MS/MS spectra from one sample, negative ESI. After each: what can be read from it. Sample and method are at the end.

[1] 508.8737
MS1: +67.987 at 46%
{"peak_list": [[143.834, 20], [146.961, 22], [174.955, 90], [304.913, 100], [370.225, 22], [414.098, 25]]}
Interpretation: Likely inorganic or metal-containing ion. Retention time: 12.9 min. Energy setting: 35.

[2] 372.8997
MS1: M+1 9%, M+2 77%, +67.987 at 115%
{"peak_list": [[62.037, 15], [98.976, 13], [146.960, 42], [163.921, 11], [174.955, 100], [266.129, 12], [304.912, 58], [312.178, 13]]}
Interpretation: Likely inorganic or metal-containing ion. Retention time: 12.9 min. Energy setting: 35.

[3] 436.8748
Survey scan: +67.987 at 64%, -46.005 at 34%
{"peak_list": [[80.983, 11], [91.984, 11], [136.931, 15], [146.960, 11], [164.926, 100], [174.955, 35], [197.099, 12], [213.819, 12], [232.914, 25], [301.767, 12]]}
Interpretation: Likely inorganic or metal-containing ion. Retention time: 12.9 min. Energy setting: 35.

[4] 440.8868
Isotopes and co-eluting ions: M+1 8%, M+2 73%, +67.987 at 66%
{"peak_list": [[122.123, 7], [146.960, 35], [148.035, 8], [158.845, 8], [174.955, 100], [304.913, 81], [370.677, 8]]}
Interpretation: Likely inorganic or metal-containing ion. This scan alone may not settle the call. Retention time: 12.9 min. Energy setting: 35.

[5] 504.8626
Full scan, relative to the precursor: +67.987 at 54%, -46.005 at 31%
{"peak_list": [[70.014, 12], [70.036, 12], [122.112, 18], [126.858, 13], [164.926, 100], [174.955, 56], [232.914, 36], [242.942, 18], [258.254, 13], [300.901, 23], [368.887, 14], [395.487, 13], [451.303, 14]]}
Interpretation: Likely inorganic or metal-containing ion. Retention time: 12.9 min. Energy setting: 35.

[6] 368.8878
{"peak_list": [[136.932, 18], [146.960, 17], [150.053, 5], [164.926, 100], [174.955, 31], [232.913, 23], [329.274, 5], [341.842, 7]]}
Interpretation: Likely inorganic or metal-containing ion. The spectrum may be mixed. Retention time: 12.9 min. Energy setting: 35.

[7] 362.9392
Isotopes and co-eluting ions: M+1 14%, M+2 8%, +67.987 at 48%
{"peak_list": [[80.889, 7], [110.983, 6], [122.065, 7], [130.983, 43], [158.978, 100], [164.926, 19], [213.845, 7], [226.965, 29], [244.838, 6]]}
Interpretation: Likely inorganic or metal-containing ion. Retention time: 13.0 min. Energy setting: 35.

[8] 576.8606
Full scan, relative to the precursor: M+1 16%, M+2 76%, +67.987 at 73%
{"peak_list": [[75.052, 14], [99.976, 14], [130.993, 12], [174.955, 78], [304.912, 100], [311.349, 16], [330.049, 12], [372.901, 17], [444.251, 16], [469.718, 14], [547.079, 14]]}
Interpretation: Likely inorganic or metal-containing ion. Retention time: 13.0 min. Energy setting: 35.

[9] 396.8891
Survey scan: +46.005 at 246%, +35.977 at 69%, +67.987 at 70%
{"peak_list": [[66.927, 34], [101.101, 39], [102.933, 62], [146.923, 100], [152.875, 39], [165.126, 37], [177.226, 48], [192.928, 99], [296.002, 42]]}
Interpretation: Likely inorganic or metal-containing ion. Retention time: 13.0 min. Energy setting: 35.

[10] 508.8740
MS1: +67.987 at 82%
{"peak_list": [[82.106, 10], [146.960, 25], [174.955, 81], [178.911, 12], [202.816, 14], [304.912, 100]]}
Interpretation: Likely inorganic or metal-containing ion. Retention time: 13.0 min. Energy setting: 35.

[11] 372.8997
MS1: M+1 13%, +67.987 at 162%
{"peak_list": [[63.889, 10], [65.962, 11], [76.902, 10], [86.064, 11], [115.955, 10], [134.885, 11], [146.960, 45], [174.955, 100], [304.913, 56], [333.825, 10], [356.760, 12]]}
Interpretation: Likely inorganic or metal-containing ion. Retention time: 13.0 min. Energy setting: 35.

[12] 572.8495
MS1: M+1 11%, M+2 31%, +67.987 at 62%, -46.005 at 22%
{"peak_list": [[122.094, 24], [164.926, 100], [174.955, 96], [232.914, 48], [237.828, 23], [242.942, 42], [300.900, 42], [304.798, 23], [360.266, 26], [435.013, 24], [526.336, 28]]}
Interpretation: Likely inorganic or metal-containing ion. Retention time: 13.0 min. Energy setting: 35.

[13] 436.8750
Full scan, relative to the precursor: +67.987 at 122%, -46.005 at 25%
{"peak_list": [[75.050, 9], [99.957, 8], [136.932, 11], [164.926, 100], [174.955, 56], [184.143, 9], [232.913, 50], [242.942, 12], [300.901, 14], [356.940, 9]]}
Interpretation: Likely inorganic or metal-containing ion. Retention time: 13.0 min. Energy setting: 35.

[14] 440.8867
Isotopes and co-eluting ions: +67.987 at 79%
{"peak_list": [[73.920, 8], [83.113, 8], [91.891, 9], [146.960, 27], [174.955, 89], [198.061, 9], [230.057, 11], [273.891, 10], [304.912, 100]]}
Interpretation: Likely inorganic or metal-containing ion. This scan alone may not settle the call. Retention time: 13.0 min. Energy setting: 35.

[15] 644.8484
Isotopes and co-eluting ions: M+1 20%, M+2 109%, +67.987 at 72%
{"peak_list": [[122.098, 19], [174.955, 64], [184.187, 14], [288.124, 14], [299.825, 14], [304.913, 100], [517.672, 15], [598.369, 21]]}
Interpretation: Likely inorganic or metal-containing ion. This scan alone may not settle the call. Retention time: 13.0 min. Energy setting: 35.

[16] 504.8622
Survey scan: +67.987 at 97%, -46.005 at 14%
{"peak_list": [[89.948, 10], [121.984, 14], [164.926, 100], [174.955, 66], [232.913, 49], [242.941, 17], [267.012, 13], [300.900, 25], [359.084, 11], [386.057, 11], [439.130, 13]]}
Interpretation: Likely inorganic or metal-containing ion. Retention time: 13.0 min. Energy setting: 35.

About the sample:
Acquired on: Obitrap ID-X Tribrid
Run details: method: HILIC, negative ESI, metabolomics; run type: pooled QC; material: Bone
Project: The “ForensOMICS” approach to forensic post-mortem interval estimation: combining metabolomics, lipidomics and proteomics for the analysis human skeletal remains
